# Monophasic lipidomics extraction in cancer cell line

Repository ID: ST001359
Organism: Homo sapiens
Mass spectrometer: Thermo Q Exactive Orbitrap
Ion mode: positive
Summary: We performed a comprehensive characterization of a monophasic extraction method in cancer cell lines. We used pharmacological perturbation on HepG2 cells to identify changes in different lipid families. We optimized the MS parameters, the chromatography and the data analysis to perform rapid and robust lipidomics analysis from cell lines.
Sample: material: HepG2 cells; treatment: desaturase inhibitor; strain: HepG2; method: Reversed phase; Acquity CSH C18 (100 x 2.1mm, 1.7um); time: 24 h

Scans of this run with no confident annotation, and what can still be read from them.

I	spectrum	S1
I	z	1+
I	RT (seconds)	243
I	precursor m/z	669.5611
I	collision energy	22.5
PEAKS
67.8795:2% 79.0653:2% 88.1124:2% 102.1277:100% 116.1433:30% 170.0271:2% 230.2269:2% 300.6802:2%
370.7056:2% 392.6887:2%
Small ions: 116.1433 C7H18N+, 102.1277 C6H16N+. No formula scored well. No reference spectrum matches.

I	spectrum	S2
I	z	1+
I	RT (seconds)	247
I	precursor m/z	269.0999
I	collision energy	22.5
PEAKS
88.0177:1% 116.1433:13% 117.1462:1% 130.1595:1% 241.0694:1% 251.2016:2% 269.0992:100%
No formula scored well. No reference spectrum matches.

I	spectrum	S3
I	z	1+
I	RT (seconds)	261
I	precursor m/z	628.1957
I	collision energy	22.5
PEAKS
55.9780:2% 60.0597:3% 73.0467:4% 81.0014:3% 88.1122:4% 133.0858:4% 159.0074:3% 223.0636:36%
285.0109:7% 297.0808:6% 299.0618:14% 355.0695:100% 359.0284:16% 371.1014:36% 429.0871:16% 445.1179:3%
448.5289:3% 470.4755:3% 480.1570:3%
Reads as siloxane background ion.

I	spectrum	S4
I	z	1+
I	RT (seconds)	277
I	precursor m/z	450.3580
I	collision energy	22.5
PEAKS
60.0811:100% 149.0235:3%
Tentative composition C27H48NO4+.

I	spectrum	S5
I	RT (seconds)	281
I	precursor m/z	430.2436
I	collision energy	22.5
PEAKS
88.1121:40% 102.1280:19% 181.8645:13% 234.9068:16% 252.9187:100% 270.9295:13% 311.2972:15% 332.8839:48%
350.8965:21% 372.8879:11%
Small ions: 102.1280 C6H16N+, 88.1121 C5H14N+. No formula scored well. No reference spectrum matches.

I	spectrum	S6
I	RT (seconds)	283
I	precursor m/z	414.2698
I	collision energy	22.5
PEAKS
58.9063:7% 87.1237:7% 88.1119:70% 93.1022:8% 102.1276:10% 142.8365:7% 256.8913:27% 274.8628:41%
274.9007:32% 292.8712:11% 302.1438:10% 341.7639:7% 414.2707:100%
Tentative composition C24H38NaO4+. The selected precursor is its M+1 isotope peak.

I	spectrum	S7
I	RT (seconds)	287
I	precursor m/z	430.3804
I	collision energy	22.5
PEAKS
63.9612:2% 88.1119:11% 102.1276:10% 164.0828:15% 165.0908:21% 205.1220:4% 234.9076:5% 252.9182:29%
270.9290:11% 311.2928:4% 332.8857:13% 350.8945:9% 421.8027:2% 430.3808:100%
Small ions: 102.1276 C6H16N+, 88.1119 C5H14N+. No formula scored well. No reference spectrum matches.

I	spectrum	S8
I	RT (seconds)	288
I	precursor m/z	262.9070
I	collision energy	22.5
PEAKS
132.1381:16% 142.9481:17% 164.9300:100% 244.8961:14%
Reads as inorganic or metal-containing ion.

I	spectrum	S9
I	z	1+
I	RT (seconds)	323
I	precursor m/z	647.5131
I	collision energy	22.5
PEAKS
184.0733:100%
Likely formula C35H71N2O6P ([M+H]+, ion C35H72N2O6P+). Class: Sphingolipids.

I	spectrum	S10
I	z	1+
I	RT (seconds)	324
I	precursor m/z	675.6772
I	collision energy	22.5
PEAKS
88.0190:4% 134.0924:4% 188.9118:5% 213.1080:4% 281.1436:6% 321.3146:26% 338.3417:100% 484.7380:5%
Probably FA 22:1 amide, C22H43NO, as [2M+H]+. Another ion of the same compound would help confirm this.

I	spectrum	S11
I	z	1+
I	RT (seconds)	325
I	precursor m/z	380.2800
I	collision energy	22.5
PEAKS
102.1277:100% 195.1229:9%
Tentative composition C22H38NO4+.

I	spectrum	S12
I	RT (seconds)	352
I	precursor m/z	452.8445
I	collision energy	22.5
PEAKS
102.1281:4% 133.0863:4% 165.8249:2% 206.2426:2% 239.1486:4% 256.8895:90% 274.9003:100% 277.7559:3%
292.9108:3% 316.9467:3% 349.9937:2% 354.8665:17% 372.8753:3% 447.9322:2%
Reads as inorganic or metal-containing ion.

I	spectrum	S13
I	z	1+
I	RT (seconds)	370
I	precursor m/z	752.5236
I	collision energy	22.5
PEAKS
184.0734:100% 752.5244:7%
Likely formula C42H74NO8P ([M+H]+, ion C42H75NO8P+). Class: Glycerophospholipids.

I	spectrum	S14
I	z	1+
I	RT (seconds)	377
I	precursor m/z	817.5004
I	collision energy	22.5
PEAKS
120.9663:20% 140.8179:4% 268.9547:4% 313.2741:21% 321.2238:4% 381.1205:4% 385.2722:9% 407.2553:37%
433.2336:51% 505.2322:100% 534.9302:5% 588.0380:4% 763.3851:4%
Tentative composition C44H75NaO10P+.

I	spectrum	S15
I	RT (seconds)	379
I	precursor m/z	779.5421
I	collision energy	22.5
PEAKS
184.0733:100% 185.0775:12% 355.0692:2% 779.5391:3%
Probably PC 36:6, C44H76NO8P, as [M+H]+. The selected precursor is its M+1 isotope peak.

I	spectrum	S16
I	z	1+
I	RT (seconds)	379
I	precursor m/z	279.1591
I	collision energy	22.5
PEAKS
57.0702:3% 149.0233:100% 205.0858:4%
Likely formula C16H22O4 ([M+H]+, ion C16H23O4+). Class: Benzene and substituted derivatives.
Ranked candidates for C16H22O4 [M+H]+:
- Dibutyl phthalate, CCCCOC(=O)c1ccccc1C(=O)OCCCC, p=0.44
- Diisobutyl phthalate, CC(C)COC(=O)c1ccccc1C(=O)OCC(C)C, p=0.07
- Butyl isobutyl phthalate, CCCCOC(=O)c1ccccc1C(=O)OCC(C)C, p=0.06
- Octyl hydrogen phthalate, CCCCCCCCOC(=O)c1ccccc1C(=O)O, p=0.05
- not listed, p=0.38

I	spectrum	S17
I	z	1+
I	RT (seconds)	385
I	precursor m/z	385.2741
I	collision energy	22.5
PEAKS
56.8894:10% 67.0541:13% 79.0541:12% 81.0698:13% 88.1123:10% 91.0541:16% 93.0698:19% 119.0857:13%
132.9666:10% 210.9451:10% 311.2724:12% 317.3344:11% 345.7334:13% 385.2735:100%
Precursor loses C2H2O3 to 311.2724. Assigned ions: 93.0698 C7H9+, 91.0541 C7H7+, 81.0698 C6H9+, 67.0541 C5H7+. Tentative composition C25H37O3+.
Ranked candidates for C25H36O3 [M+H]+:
- Debilisone D, C=CCCC=CC#CC#CCCCCCCCCCCC1CC(CO)OC1=O, p=0.13
- not listed, p=0.87

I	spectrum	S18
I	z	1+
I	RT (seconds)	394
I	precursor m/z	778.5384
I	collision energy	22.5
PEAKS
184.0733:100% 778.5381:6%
Likely formula C44H76NO8P ([M+H]+, ion C44H77NO8P+). Class: Glycerophospholipids. A better scan would help confirm this.

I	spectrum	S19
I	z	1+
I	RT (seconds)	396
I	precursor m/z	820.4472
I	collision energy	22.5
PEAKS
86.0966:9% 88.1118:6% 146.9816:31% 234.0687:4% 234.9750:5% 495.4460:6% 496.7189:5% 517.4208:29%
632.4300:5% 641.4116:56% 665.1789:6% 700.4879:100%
Small ions: 88.1118 C5H14N+, 86.0966 C5H12N+. No formula scored well. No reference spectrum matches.
